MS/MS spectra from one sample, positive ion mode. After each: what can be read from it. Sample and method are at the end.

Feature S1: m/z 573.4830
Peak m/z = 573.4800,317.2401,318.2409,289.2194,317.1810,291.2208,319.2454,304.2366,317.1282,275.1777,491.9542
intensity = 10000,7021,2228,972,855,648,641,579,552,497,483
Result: Formula candidates: C32H65N2O6+ 0.14. Observed at 633 s.

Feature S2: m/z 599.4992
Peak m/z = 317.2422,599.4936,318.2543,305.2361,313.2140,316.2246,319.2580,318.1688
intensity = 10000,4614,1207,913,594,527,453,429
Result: C37H68NaO4+; most likely C37H68O4 as [M+Na]+. No structure assigned. Observed at 634 s.
Annotated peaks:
599.4936 = precursor
317.2422 = C19H34NaO2+
Candidates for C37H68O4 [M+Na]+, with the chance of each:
8-[(Z)-octadec-9-enoyl]oxynonadec-9-enoic acid, CCCCCCCCC=CCCCCCCCC(=O)OC(C=CCCCCCCCCC)CCCCCCC(=O)O (0.19)
methyl (Z,12R)-12-[(Z)-octadec-9-enoyl]oxyoctadec-9-enoate, CCCCCCCCC=CCCCCCCCC(=O)OC(CC=CCCCCCCCC(=O)OC)CCCCCC (0.09)
9-[(9Z,12Z)-nonadeca-9,12-dienoyl]oxyoctadecanoic acid, CCCCCCC=CCC=CCCCCCCCC(=O)OC(CCCCCCCCC)CCCCCCCC(=O)O (0.05)
not listed (0.67)

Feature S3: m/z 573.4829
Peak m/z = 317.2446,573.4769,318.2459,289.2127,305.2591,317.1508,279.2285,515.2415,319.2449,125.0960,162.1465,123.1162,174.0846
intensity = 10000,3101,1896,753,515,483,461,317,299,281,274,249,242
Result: C35H66NaO4+; most likely C35H66O4 as [M+Na]+. No structure assigned. Observed at 635 s.
Annotated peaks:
317.2446 = C19H34NaO2+
289.2127 = C17H30NaO2+
279.2285 = C16H32NaO2+
Candidates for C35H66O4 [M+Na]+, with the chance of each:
C=CCCCCCCCC(OC(=O)CCCCCCCCCCCCCCC)C1CC(O)C(CCCCC)O1 (0.06)
C=CCCCCCCCC(O)C1CC(OC(=O)CCCCCCCCCCCCCCC)C(CCCCC)O1 (0.04)
not listed (0.90)

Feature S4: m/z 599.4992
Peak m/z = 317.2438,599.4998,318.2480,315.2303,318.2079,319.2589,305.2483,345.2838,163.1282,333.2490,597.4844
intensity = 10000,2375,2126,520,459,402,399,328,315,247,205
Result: C37H68NaO4+; most likely C37H68O4 as [M+Na]+. No structure assigned. Observed at 635 s.
Annotated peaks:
599.4998 = precursor
319.2589 = C19H36NaO2+
317.2438 = C19H34NaO2+
Candidates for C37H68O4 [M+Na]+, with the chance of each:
8-[(Z)-octadec-9-enoyl]oxynonadec-9-enoic acid, CCCCCCCCC=CCCCCCCCC(=O)OC(C=CCCCCCCCCC)CCCCCCC(=O)O (0.20)
methyl (Z,12R)-12-[(Z)-octadec-9-enoyl]oxyoctadec-9-enoate, CCCCCCCCC=CCCCCCCCC(=O)OC(CC=CCCCCCCCC(=O)OC)CCCCCC (0.09)
9-[(9Z,12Z)-nonadeca-9,12-dienoyl]oxyoctadecanoic acid, CCCCCCC=CCC=CCCCCCCCC(=O)OC(CCCCCCCCC)CCCCCCCC(=O)O (0.05)
not listed (0.66)

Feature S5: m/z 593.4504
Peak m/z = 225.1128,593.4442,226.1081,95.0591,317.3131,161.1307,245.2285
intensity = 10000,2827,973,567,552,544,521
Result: Tentative composition C37H62NaO4+. A better scan would help confirm this. Observed at 650 s.
Annotated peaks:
225.1128 = C12H17O4+
Candidates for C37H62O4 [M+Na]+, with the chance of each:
CC(C)CCCC(C)C1CCC2C3CC=C4CC(OC(=O)CCCCCCCCC(=O)O)CCC4(C)C3CCC12C (0.24)
CCC(C)C(=O)OCCCCC(=O)OC1CCC2(C)C(=CCC3C2CCC2(C)C(C(C)CCCC(C)C)CCC32)C1 (0.06)
CCCCCCOC(=O)CCC(=O)OC1CCC2(C)C(=CCC3C2CCC2(C)C(C(C)CCCC(C)C)CCC32)C1 (0.04)
not listed (0.66)

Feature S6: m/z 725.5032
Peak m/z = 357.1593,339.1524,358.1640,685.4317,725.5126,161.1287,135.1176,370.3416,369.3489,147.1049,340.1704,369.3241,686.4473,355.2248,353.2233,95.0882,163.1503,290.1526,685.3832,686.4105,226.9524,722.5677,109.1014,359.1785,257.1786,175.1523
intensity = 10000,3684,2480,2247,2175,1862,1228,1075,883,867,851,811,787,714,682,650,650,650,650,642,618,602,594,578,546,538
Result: Fragments with one fitting formula: 135.1176 C10H15+, 109.1014 C8H13+. Observed at 662 s.

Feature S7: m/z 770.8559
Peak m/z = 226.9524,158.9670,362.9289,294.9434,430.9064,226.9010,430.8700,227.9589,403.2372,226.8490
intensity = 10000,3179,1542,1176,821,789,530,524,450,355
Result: Likely salt cluster ion: C11H7O18F6Na10+. Observed at 707 s.

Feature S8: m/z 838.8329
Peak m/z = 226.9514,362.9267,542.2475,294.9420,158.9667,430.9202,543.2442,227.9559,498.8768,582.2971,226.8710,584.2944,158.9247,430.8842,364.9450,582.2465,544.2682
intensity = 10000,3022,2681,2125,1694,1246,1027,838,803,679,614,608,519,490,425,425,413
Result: Likely salt cluster ion: C12H8O20F6Na11+. Observed at 718 s.

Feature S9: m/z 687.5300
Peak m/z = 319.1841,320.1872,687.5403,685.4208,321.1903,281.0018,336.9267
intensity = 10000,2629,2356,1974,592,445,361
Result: Formula candidates: C39H76O7P+ 0.35. Observed at 720 s.

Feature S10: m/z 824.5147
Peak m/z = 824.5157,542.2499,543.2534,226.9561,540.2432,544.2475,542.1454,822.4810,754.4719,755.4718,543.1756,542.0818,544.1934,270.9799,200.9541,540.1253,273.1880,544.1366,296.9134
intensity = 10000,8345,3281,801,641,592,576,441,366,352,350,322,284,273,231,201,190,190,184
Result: Tentative composition C46H76NNaO8P+. This ion alone may not settle the call. Observed at 724 s.

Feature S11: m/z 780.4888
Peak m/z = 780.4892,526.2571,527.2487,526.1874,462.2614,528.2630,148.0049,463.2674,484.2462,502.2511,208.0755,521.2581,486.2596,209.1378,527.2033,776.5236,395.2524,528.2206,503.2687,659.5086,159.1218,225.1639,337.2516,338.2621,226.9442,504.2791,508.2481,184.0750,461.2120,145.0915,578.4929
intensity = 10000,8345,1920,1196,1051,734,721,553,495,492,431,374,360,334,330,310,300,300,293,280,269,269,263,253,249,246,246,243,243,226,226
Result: Tentative composition C41H76KNO8P+. This ion alone may not settle the call. Observed at 727 s.

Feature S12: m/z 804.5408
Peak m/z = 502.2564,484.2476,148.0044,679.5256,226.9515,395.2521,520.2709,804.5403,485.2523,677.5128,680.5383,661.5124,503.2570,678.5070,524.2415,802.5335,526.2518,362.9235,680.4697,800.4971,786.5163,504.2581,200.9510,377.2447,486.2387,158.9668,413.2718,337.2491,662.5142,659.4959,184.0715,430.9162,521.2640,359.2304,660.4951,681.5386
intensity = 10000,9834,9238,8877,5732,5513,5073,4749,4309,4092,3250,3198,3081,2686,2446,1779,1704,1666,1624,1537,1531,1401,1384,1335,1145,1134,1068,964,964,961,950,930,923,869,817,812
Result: A weak lead: PC 36:4, C44H80NO8P, [M+Na]+. A better scan would help confirm this. Observed at 734 s.
Annotated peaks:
680.4697 = C38H67NO7P+ loss of C6H13NaO
524.2415 = C24H40NNaO8P+
521.2640 = C26H43NaO7P+
484.2476 = C24H39NO7P+

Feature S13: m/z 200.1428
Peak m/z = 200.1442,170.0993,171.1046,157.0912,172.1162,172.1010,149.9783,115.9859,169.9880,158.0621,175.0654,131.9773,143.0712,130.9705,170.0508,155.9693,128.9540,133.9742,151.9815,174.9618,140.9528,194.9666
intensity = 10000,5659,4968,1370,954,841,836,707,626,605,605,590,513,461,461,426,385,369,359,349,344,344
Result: The ion is C14H18N+. A better scan would help confirm this. Observed at 755 s.

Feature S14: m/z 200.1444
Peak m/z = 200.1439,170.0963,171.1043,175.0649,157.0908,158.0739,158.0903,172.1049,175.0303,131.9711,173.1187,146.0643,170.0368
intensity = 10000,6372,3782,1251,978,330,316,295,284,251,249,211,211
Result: C14H18N+; most likely C14H17N as [M+H]+. No structure assigned. Observed at 802 s.
Annotated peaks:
200.1439 = precursor
170.0963 = C12H12N+ loss of C2H6

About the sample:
Source given for the study: animalia
MS platform: maXis
Preparation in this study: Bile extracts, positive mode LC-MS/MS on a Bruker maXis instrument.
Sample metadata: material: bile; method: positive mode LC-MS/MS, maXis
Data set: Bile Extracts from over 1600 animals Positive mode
Keywords: Bile Acids, Animals, Bile Salts
